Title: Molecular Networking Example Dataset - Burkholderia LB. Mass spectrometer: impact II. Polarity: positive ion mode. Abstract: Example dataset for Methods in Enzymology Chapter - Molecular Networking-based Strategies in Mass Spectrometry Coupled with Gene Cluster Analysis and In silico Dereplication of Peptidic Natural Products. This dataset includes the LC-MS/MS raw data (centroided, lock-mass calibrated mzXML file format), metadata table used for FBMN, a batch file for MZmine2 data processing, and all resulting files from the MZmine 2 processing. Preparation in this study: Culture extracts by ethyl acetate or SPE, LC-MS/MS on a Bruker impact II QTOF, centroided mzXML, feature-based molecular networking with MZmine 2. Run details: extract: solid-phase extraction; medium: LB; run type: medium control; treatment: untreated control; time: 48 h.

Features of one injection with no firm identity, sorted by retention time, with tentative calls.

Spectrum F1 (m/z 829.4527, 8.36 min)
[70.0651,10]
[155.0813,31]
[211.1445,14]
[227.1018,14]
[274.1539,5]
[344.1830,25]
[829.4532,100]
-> Small ions: 155.0813 C7H11N2O2+, 70.0651 C4H8N+. Commonly read as 70.0651 (proline immonium), though other structures fit. No formula scored well. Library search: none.

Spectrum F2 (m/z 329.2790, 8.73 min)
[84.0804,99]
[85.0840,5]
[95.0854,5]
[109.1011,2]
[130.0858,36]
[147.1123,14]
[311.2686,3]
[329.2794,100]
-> Tentatively Lauroyl Lysine, CCCCCCCCCCCC(=O)NCCCCC(N)C(=O)O or a related isomer (C18H36N2O3, [M+H]+). Likely class: Carboxylic acids and derivatives.
Ranked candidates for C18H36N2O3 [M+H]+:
Lauroyl Lysine, CCCCCCCCCCCC(=O)NCCCCC(N)C(=O)O 0.64
Lys-C12:0, CCCCCCCCCCCC(=O)NC(CCCCN)C(=O)O 0.10
none of these 0.26
Peaks:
84.0804 C5H10N+
95.0854 C7H11+
130.0858 C6H12NO2+
147.1123 C6H15N2O2+
329.2794 precursor

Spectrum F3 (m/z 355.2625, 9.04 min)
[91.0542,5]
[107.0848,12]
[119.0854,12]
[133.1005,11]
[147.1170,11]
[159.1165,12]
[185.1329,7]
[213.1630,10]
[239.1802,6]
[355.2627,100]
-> C24H35O2+; most likely C24H38O4 as [M+H-2H2O]+. No structure assigned. Likely class: Steroids and steroid derivatives. This scan alone may not settle the call.
Ranked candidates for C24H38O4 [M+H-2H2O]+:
Apocholic acid, CC(CCC(=O)O)C1CCC2=C3CCC4CC(O)CCC4(C)C3CC(O)C21C 0.43
none of these 0.57
Peaks:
91.0542 C7H7+
107.0848 C8H11+
119.0854 C9H11+
133.1005 C10H13+
147.1170 C11H15+
159.1165 C12H15+
185.1329 C14H17+
213.1630 C16H21+
355.2627 precursor

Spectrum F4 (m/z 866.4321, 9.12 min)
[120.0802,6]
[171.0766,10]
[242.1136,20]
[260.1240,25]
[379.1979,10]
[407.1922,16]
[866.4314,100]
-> Small ions: 171.0766 C7H11N2O3+, 120.0802 C8H10N+. Commonly read as 120.0802 (phenylalanine immonium), though other structures fit. No formula scored well. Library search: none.

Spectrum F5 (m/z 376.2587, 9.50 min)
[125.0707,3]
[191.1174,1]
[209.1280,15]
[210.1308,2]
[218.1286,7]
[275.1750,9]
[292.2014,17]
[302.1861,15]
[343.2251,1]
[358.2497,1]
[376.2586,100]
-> [M+H]+ of C21H33N3O3; best candidate, uncertain: CC(C)(C)C(=O)Nc1cc(NC(=O)C(C)(C)C)cc(NC(=O)C(C)(C)C)c1. Likely class: Benzene and substituted derivatives.
Ranked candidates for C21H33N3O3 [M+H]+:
CC(C)(C)C(=O)Nc1cc(NC(=O)C(C)(C)C)cc(NC(=O)C(C)(C)C)c1 0.69
none of these 0.31
Peaks:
125.0707 C6H9N2O+
191.1174 C11H15N2O+
209.1280 C11H17N2O2+
218.1286 C12H16N3O+
275.1750 C16H23N2O2+
292.2014 C16H26N3O2+ loss of C5H8O
302.1861 C17H24N3O2+ loss of C4H10O
376.2586 precursor

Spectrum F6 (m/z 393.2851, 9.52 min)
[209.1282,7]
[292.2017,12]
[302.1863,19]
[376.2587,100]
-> [M+NH4]+ of C21H33N3O3; best candidate, uncertain: CC(C)(C)C(=O)Nc1cc(NC(=O)C(C)(C)C)cc(NC(=O)C(C)(C)C)c1. Likely class: Benzene and substituted derivatives.
Ranked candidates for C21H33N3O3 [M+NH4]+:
CC(C)(C)C(=O)Nc1cc(NC(=O)C(C)(C)C)cc(NC(=O)C(C)(C)C)c1 0.65
N-[3,5-bis(2-methylbutanoylamino)phenyl]-2-methylbutanamide, CCC(C)C(=O)Nc1cc(NC(=O)C(C)CC)cc(NC(=O)C(C)CC)c1 0.05
none of these 0.30
Peaks:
209.1282 C11H17N2O2+
292.2017 C16H26N3O2+
302.1863 C19H26O3+•
376.2587 C21H34N3O3+ loss of NH3

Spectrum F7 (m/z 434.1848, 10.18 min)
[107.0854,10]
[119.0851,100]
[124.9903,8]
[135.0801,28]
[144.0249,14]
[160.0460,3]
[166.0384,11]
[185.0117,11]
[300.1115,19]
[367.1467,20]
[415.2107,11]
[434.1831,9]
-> Small ions: 135.0801 C9H11O+, 119.0851 C9H11+, 107.0854 C8H11+. No formula scored well. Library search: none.

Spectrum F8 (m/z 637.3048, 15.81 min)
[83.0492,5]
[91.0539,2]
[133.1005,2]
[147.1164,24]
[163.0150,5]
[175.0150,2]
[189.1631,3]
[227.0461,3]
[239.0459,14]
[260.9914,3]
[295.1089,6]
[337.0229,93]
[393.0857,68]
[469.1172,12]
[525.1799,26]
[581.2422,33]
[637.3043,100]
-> [M+H]+ of C33H50O8P2; best candidate, uncertain: CC(C)(C)c1ccc(OP2(=O)OCC3(CO2)COP(=O)(Oc2ccc(C(C)(C)C)cc2C(C)(C)C)OC3)c(C(C)(C)C)c1.
Ranked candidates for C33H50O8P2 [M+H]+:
CC(C)(C)c1ccc(OP2(=O)OCC3(CO2)COP(=O)(Oc2ccc(C(C)(C)C)cc2C(C)(C)C)OC3)c(C(C)(C)C)c1 0.63
none of these 0.37
Peaks:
83.0492 C5H7O+
147.1164 C11H15+
163.0150 C5H8O4P+
239.0459 C11H12O4P+
295.1089 C15H20O4P+
337.0229 C11H15O8P2+
393.0857 C15H23O8P2+
469.1172 C21H27O8P2+
525.1799 C25H35O8P2+
581.2422 C29H43O8P2+ loss of C4H8
637.3043 precursor

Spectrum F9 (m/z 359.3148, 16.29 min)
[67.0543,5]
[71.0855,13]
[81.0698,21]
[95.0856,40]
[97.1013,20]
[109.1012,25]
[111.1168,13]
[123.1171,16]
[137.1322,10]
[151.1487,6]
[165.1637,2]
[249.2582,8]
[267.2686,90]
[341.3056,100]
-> Likely the lipid MG 18:0 (C21H42O4, [M+H]+).

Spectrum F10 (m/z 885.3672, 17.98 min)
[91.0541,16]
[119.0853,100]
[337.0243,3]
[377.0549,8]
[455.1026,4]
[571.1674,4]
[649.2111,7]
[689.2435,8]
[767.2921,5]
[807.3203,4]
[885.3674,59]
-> Small ions: 119.0853 C9H11+, 91.0541 C7H7+. Commonly read as 91.0541 (benzyl or tropylium), though other structures fit. No formula scored well. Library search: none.

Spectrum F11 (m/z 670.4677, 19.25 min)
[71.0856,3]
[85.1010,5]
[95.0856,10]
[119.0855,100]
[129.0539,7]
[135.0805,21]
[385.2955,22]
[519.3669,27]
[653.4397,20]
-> Ion formula probably C40H64NO7+.
Peaks:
85.1010 C6H13+
95.0856 C7H11+
119.0855 C9H11+
129.0539 C6H9O3+
135.0805 C9H11O+
385.2955 C25H39NO2+•
519.3669 C31H51O6+
653.4397 C40H61O7+ loss of NH3
